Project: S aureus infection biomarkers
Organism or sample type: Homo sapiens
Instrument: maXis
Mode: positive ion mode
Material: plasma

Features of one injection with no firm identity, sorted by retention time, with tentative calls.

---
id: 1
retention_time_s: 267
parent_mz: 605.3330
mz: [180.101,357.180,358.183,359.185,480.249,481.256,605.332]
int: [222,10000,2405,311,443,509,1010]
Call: C34H45N4O6+; most likely C34H44N4O6 as [M+H]+. No structure assigned.

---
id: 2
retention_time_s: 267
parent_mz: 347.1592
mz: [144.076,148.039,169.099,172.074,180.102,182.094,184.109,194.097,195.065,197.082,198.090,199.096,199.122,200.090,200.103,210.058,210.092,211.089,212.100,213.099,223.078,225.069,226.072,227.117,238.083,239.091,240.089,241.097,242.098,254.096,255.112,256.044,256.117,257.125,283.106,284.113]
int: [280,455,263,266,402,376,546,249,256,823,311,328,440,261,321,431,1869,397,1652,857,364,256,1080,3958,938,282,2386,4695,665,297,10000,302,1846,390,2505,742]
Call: C18H23N2O5+; most likely C18H22N2O5 as [M+H]+. No structure assigned.

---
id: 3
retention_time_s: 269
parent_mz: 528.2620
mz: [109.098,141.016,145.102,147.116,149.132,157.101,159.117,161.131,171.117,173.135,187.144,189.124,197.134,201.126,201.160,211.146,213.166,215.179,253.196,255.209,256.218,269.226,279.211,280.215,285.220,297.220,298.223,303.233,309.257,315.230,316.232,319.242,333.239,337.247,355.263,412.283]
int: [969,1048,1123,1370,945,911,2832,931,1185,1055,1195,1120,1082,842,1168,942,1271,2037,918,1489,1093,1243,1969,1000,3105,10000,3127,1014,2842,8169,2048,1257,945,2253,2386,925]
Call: C26H42NO8S+; most likely C26H41NO8S as [M+H]+. No structure assigned. A better scan would help confirm this.

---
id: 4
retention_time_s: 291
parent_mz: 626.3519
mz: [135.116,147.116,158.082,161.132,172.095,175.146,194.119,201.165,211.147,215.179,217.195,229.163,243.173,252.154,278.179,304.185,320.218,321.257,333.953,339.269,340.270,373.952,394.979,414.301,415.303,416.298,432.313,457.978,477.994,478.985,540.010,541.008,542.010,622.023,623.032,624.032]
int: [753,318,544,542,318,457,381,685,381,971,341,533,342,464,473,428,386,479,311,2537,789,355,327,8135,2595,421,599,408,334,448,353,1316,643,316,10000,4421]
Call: C32H52NO11+; most likely C32H51NO11 as [M+H]+. No structure assigned. Some main peaks are unassigned, so the spectrum may be mixed.

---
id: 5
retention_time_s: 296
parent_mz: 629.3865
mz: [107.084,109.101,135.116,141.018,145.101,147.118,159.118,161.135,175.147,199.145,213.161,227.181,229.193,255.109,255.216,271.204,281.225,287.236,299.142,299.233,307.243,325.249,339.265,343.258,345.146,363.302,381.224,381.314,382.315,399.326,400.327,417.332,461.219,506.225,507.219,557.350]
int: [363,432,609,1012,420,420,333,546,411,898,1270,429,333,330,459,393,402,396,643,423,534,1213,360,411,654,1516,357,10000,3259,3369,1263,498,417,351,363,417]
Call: C33H57O11+; most likely C33H56O11 as [M+H]+. No structure assigned. Some main peaks are unassigned, so the spectrum may be mixed.

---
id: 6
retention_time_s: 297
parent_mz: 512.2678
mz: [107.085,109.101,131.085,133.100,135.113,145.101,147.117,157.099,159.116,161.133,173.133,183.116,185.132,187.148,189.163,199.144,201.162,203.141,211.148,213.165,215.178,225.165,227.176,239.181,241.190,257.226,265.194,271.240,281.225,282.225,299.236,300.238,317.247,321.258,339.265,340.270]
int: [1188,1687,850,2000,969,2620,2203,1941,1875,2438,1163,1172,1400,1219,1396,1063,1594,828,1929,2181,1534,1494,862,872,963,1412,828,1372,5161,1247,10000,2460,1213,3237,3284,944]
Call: Ion formula probably C26H42NO7S+. This ion alone may not settle the call.

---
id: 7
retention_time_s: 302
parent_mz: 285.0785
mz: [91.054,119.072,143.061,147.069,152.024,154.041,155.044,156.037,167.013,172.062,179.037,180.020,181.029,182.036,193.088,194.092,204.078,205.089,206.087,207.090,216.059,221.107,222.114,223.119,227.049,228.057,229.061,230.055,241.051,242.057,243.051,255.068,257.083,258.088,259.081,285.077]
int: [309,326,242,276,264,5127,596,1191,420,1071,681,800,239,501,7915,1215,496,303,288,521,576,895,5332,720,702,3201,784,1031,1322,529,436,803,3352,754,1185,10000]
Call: Precursor loses CO to 257.083, CH2O to 255.068. C16H14ClN2O+; most likely C16H13ClN2O as [M+H]+. No structure assigned.

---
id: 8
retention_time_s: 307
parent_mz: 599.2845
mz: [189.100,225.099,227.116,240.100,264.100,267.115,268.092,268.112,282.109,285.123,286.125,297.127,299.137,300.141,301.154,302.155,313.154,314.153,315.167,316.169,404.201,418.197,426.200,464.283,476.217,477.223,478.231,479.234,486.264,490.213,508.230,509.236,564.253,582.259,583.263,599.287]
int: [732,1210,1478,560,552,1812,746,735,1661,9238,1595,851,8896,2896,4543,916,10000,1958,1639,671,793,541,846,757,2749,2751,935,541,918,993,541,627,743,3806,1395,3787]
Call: Precursor loses NH3 to 582.259. Tentatively C=CC1=C(C)C(=Cc2[nH]c(Cc3[nH]c(C=C4NC(=O)C(C)=C4C=C)c(C)c3CCC(=O)O)c(CCC(=O)OC)c2C)NC1=O or a related isomer (C34H38N4O6, [M+H]+).
Structure candidates for C34H38N4O6 [M+H]+, most likely first: C=CC1=C(C)C(=Cc2[nH]c(Cc3[nH]c(C=C4NC(=O)C(C)=C4C=C)c(C)c3CCC(=O)O)c(CCC(=O)OC)c2C)NC1=O (10%) | C=CC1=C(C)C(=O)NC1=Cc1[nH]c(Cc2[nH]c(C=C3NC(=O)C(C)=C3C=C)c(C)c2CCC(=O)OC)c(CCC(=O)O)c1C (4%) | other (86%)

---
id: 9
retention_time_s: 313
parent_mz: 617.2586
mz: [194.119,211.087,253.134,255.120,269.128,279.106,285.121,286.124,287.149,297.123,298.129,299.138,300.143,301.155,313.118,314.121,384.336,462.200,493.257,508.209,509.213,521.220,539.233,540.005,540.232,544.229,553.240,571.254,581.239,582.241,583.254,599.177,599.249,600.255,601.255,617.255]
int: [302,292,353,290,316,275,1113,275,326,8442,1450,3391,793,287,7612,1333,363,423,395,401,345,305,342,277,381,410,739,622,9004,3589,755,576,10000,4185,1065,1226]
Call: Precursor loses H2O to 599.249, 2 H2O to 581.239. Ion formula probably C33H37N4O8+. A better scan would help confirm this.

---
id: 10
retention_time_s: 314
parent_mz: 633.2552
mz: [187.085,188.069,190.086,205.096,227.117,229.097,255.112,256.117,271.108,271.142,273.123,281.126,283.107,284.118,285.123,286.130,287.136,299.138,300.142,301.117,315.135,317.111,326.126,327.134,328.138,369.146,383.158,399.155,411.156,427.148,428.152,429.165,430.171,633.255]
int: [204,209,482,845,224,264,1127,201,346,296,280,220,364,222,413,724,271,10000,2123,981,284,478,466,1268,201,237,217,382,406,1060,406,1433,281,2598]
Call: Ion formula probably C33H37N4O9+.

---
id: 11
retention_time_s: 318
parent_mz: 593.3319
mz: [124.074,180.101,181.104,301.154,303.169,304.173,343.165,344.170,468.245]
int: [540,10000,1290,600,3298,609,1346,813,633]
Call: [M+H]+ of C33H44N4O6; best candidate, uncertain: Urobilinogen, CCC1=C(C)C(Cc2[nH]c(Cc3[nH]c(CC4NC(=O)C(C)=C4CC)c(C)c3CCC(=O)O)c(CCC(=O)O)c2C)NC1=O.
Structure candidates for C33H44N4O6 [M+H]+, most likely first: Urobilinogen, CCC1=C(C)C(Cc2[nH]c(Cc3[nH]c(CC4NC(=O)C(C)=C4CC)c(C)c3CCC(=O)O)c(CCC(=O)O)c2C)NC1=O (65%) | CCC1=C(C)C(Cc2[nH]c(Cc3[nH]c(CC4NC(=O)C(CC)=C4C)c(C)c3CCC(=O)O)c(CCC(=O)O)c2C)NC1=O (6%) | other (29%)

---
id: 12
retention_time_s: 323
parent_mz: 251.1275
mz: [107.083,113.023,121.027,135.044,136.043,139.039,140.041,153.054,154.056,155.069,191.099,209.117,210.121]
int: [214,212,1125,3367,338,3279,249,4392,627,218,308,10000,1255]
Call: Precursor loses C2H2O to 209.117. C14H19O4+; most likely C14H18O4 as [M+H]+. No structure assigned.

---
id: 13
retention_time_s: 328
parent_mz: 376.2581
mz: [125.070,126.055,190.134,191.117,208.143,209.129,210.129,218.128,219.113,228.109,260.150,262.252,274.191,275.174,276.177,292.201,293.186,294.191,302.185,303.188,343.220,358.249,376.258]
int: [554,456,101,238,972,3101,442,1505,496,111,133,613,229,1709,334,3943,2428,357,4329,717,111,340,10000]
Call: [M+H]+ of C21H33N3O3, probably CC(C)(C)C(=O)Nc1cc(NC(=O)C(C)(C)C)cc(NC(=O)C(C)(C)C)c1. Likely class: Benzene and substituted derivatives.
Structure candidates for C21H33N3O3 [M+H]+, most likely first: CC(C)(C)C(=O)Nc1cc(NC(=O)C(C)(C)C)cc(NC(=O)C(C)(C)C)c1 (71%) | other (29%)

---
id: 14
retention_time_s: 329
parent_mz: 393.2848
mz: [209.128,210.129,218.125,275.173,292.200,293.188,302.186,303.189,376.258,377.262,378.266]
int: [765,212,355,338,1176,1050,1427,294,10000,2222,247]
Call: Precursor loses NH3 to 376.258. [M+NH4]+ of C21H33N3O3; best candidate, uncertain: CC(C)(C)C(=O)Nc1cc(NC(=O)C(C)(C)C)cc(NC(=O)C(C)(C)C)c1.
Structure candidates for C21H33N3O3 [M+NH4]+, most likely first: CC(C)(C)C(=O)Nc1cc(NC(=O)C(C)(C)C)cc(NC(=O)C(C)(C)C)c1 (67%) | N-[3,5-bis(2-methylbutanoylamino)phenyl]-2-methylbutanamide, CCC(C)C(=O)Nc1cc(NC(=O)C(C)CC)cc(NC(=O)C(C)CC)c1 (5%) | other (28%)

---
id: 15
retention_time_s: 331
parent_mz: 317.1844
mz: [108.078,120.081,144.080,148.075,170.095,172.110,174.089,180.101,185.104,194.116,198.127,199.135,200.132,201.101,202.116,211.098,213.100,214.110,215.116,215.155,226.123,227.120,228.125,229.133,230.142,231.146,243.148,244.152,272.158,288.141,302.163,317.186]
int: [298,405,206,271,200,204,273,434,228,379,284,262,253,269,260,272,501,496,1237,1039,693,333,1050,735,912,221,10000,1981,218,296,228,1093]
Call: Tentatively CCC1=C(C)C(=O)NC1=Cc1[nH]c(C)c(CCC(=O)OC)c1C or a related isomer (C18H24N2O3, [M+H]+).
Structure candidates for C18H24N2O3 [M+H]+, most likely first: CCC1=C(C)C(=O)NC1=Cc1[nH]c(C)c(CCC(=O)OC)c1C (18%) | CCC1=C(C)C(=O)NC1=Cc1[nH]c(C)c(C)c1CCC(=O)OC (7%) | other (75%)

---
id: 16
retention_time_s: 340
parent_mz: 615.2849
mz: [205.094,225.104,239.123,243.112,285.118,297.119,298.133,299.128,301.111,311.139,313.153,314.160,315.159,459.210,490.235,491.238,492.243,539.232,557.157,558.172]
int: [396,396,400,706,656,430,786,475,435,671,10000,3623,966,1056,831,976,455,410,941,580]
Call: Ion formula probably C34H39N4O7+.
